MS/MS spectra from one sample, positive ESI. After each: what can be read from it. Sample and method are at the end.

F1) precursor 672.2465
strong (>30%): 157.0492 [C7H9O4+] 193.0491 [C10H9O4+] 281.1014 [C14H17O6+] 295.1169 [C15H19O6+] 379.1015 [C18H19O9+] 393.1171 [C19H21O9+]
medium (5-30%): 99.0073 [C4H3O3+] 143.0336 [C6H7O4+] 149.0230 [C8H5O3+] 189.0540 [C11H9O3+] 233.0803 [C13H13O4+] 237.0753 [C12H13O5+] 245.1021 255.0859 [C12H15O6+] 423.1276 [C20H23O10+]
weak (<5%): 89.0593 [C4H9O2+] 207.0643 251.0898 309.1320 [C16H21O6+] 321.1671 335.0732 343.1001
Assignment: Likely formula C30H38O16 ([M+NH4]+, ion C30H42NO16+). Retention 13.1 min.

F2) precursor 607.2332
strong (>30%): 255.0835 [C10H16NaO6+] 429.1165 607.2344 [precursor]
medium (5-30%): 149.0229 [C8H5O3+] 171.0439 [C11H7O2+] 189.0542 [C11H9O3+] 193.0490 [C10H9O4+] 227.0519 [C8H12NaO6+] 233.0805 [C13H13O4+] 251.0904 [C13H15O5+] 281.1010 [C14H17O6+] 295.1165 [C15H19O6+] 309.1323 [C16H21O6+] 341.0654 375.1403 [C18H24NaO7+] 385.0909 393.1518 [C20H25O8+] 403.1714 [C20H28NaO7+] 443.1335 473.1424 491.1509 [C22H28NaO11+] 531.1852
weak (<5%): 207.0646 [C11H11O4+] 325.1255 353.1570 359.0734 369.0969 487.1595
Assignment: Likely formula C28H40O13 ([M+Na]+, ion C28H40NaO13+). Retention 13.0 min.

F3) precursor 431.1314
strong (>30%): 115.0751 [C6H11O2+] 149.0227 [C8H5O3+] 207.0645 [C11H11O4+] 282.1033 [C21H14O+•] 308.1199
medium (5-30%): 95.0852 [C7H11+] 98.9843 107.0857 [C8H11+] 109.1009 [C8H13+] 116.0790 121.1018 137.0967 159.1168 [C12H15+] 161.1330 163.1119 [C11H15O+] 167.0690 [C9H11O3+] 193.0492 [C10H9O4+] 218.8740 295.3522 307.1188 325.1808 353.1749 355.1908 359.2053 367.2273 385.2391 413.1496 413.2335
Assignment: Best ion formula, uncertain: C22H23O9+. Retention 13.0 min.

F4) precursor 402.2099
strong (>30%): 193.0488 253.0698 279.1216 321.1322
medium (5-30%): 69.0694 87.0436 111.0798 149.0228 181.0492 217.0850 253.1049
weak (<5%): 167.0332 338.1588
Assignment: Best ion formula, uncertain: C19H32NO8+. Some main peaks are unassigned, so the spectrum may be mixed. Retention 13.1 min.

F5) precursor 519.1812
strong (>30%): 519.1839 [precursor]
medium (5-30%): 149.0227 [C8H5O3+] 255.0831 [C10H16NaO6+] 293.1371 [C16H21O5+] 305.0988 [C14H18NaO6+] 353.1553 [C16H26NaO7+] 403.0985 [C18H20NaO9+] 403.1706 [C20H28NaO7+] 421.1825 [C20H30NaO8+ loss of C4H2O3] 447.2912 461.1396 [C21H26NaO10+ loss of C3H6O]
weak (<5%): 138.9993 [C4H4NaO4+] 151.1109 [C10H15O+] 157.0833 [C6H14NaO3+] 189.0540 [C11H9O3+] 193.0489 [C10H9O4+] 207.0644 [C11H11O4+] 227.0518 [C8H12NaO6+] 233.0804 251.0902 [C13H15O5+] 255.0486 [C11H11O7+] 295.1155 [C15H19O6+] 309.1317 [C16H21O6+] 341.0654 363.1404 385.0892 443.1326 500.2978
Assignment: Likely formula C24H32O11 ([M+Na]+, ion C24H32NaO11+). A better scan would help confirm this. Retention 12.9 min.

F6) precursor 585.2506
strong (>30%): 193.0490 [C10H9O4+] 295.1169 [C15H19O6+] 323.1481 [C17H23O6+]
medium (5-30%): 149.0229 [C8H5O3+] 157.0493 [C7H9O4+] 189.0541 [C11H9O3+] 207.0647 [C11H11O4+] 233.0802 [C13H13O4+] 251.0906 [C13H15O5+] 255.0845 [C12H15O6+] 265.1065 [C14H17O5+] 277.0678 309.1322 [C16H21O6+] 353.1562 375.1411 393.1167 [C19H21O9+] 469.1678 [C22H29O11+] 585.2532 [precursor]
weak (<5%): 59.0488 [C3H7O+] 89.0593 143.0338 [C6H7O4+] 247.0956 [C14H15O4+] 451.1593
Assignment: Best ion formula, uncertain: C28H41O13+. This ion alone may not settle the call. Retention 13.2 min.

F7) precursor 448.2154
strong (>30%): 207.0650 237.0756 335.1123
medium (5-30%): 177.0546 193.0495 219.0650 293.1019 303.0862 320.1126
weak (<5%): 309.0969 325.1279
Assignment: Best ion formula, uncertain: C20H34NO10+. Retention 13.0 min.

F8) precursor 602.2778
strong (>30%): 193.0487 [C10H9O4+] 295.1169 [C15H19O6+]
medium (5-30%): 59.0488 [C3H7O+] 117.0538 [C5H9O3+] 117.0900 [C6H13O2+] 143.0334 [C6H7O4+] 149.0222 [C8H5O3+] 157.0488 [C7H9O4+] 189.0534 [C11H9O3+] 207.0647 [C11H11O4+] 233.0796 [C13H13O4+] 237.0738 251.0915 253.9742 255.0861 [C12H15O6+] 265.1068 [C14H17O5+] 309.1292 323.1479 [C17H23O6+] 329.1840 393.1162 451.1582
weak (<5%): 145.1609 281.1020 284.7675 389.2893 419.9716 498.5938 602.2836 [precursor]
Assignment: Likely formula C28H40O13 ([M+NH4]+, ion C28H44NO13+). Retention 13.2 min.

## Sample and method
Source given for the study: environmental samples
MS platform: LTQ Orbitrap Elite
Preparation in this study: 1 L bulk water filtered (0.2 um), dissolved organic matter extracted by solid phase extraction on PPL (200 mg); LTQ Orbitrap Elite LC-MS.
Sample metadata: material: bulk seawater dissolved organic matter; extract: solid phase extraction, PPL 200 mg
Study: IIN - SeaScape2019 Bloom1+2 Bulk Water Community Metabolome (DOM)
